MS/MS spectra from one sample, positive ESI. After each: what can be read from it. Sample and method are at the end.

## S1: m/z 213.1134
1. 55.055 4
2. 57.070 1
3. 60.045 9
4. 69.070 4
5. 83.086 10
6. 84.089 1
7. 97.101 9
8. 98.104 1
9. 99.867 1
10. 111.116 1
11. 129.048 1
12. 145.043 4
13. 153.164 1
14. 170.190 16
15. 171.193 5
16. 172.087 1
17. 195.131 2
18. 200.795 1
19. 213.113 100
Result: Tentative composition C12H13N4+. This ion alone may not settle the call. Retention 11.8 min.

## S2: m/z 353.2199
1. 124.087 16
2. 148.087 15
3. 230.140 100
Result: Tentative composition C18H25N8+. This ion alone may not settle the call. Confidence 0.56. Retention 11.9 min.

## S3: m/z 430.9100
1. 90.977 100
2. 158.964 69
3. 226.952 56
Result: Reads as inorganic or metal-containing ion. Confidence 0.80. Retention 11.8 min.

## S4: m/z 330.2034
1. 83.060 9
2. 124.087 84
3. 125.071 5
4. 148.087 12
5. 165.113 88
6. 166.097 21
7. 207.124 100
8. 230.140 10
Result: Tentative composition C16H24N7O+. This ion alone may not settle the call. Confidence 0.83. Retention 11.8 min.

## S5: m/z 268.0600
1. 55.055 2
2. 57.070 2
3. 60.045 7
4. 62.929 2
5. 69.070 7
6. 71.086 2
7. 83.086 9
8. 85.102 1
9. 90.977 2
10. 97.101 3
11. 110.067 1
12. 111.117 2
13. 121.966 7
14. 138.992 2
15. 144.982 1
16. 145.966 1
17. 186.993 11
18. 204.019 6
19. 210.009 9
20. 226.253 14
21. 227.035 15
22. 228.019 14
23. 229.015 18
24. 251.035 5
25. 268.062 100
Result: Likely iron adduct ion: FeC9H16N4O2+. Confidence 0.74. Retention 11.8 min.

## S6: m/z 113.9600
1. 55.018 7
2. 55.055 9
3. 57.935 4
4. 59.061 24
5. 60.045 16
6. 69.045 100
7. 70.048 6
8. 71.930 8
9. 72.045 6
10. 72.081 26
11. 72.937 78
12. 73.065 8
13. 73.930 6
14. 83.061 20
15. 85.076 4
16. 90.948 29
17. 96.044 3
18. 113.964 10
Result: Reads as inorganic or metal-containing ion. This scan alone may not settle the call. Confidence 0.68. Retention 11.8 min.

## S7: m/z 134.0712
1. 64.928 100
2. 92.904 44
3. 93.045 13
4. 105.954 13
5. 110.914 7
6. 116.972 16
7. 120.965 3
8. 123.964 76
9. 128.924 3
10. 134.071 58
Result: Reads as inorganic or metal-containing ion. Confidence 0.80. Retention 11.9 min.

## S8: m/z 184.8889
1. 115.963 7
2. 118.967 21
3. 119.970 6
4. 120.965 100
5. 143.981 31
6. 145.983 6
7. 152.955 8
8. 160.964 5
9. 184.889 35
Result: Reads as inorganic or metal-containing ion. Confidence 0.80. Retention 11.8 min.

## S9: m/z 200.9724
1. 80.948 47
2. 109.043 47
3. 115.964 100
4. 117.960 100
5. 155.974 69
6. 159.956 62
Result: Reads as inorganic or metal-containing ion. Confidence 0.80. Retention 11.8 min.

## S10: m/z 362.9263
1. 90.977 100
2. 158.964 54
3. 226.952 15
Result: Likely salt cluster ion: C5H5O10Na6+. Confidence 0.94. Retention 11.8 min.

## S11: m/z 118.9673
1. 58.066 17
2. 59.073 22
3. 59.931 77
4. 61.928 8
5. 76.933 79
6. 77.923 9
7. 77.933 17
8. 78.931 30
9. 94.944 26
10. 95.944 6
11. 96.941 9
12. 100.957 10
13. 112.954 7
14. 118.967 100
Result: Reads as inorganic or metal-containing ion. Confidence 0.80. Retention 11.9 min.

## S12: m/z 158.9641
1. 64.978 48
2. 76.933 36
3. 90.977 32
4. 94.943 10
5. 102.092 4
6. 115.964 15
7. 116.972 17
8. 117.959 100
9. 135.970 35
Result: Reads as inorganic or metal-containing ion. Confidence 0.80. Retention 11.8 min.

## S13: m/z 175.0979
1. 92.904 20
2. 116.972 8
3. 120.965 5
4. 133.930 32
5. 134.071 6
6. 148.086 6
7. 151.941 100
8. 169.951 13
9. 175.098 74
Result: The ion is C9H11N4+. This scan alone may not settle the call. Some main peaks are unassigned, so the spectrum may be mixed. Retention 11.9 min.

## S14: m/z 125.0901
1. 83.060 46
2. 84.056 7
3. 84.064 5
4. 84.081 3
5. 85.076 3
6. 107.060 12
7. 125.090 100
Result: [M+H]+ of C6H9N3; best candidate, uncertain: 2-amino-4,6-dimethylpyrimidine, Cc1cc(C)nc(N)n1. Likely class: Diazines. What was isolated is the M+1 isotope of that ion. Confidence 0.52. Retention 11.8 min.

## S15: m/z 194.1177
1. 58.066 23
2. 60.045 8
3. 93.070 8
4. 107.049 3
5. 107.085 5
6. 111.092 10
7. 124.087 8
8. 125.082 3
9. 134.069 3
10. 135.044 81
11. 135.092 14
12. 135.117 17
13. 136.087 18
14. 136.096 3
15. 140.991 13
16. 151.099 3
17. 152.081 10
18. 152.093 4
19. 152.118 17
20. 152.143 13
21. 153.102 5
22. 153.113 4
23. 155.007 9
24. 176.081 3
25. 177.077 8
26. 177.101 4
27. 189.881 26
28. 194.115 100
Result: Precursor loses C3H9N to 135.044. By mass alone: 152.118 C8H14N3+, 135.117 C10H15+, 58.066 C3H8N+. No formula scored well. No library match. Retention 11.8 min.

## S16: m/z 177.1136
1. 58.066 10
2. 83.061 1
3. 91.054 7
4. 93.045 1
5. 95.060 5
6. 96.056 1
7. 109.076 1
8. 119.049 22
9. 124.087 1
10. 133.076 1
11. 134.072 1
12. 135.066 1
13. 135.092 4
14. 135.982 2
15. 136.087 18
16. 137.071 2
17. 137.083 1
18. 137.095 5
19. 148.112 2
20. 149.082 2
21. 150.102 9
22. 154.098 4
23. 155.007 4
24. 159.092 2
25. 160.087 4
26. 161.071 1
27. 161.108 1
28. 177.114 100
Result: Precursor loses NH3 to 160.087, HCN to 150.102. The ion is C9H13N4+. Confidence 0.93. Retention 11.8 min.

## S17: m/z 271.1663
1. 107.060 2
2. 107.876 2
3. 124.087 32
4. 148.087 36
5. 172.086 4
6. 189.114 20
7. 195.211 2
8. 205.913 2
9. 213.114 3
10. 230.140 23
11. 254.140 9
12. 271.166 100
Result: Precursor loses NH3 to 254.140. Tentative composition C14H19N6+. Confidence 0.58. Retention 11.8 min.

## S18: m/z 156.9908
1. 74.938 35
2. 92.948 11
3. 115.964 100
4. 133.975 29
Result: Reads as inorganic or metal-containing ion. Confidence 0.80. Retention 11.9 min.

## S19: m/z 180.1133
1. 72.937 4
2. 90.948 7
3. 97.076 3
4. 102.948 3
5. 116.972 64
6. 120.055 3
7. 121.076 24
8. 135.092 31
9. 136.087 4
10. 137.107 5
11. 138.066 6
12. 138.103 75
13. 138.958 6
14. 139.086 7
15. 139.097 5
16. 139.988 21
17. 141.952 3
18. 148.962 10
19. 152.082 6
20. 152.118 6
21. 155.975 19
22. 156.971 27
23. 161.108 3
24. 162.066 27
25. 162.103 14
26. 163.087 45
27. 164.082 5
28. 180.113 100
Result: Precursor loses NH3 to 163.087, H2O to 162.103, C2H2O to 138.103, CH3NO to 135.092. Tentative composition C9H14N3O+. Confidence 0.64. Retention 11.8 min.

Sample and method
Organism or sample type: Mus musculus
Instrument: Q Exactive
Social defeat: yes
Material: blood plasma
Method: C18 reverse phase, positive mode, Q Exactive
Time: day 64
Setting: chronic disruption of rhythms
Strain: C57BL/6N
Latitude and longitude as deposited: 40.10 N, 107.25 W
Treatment: vehicle (borate-buffered saline)
Title: ONR Primary - plasma
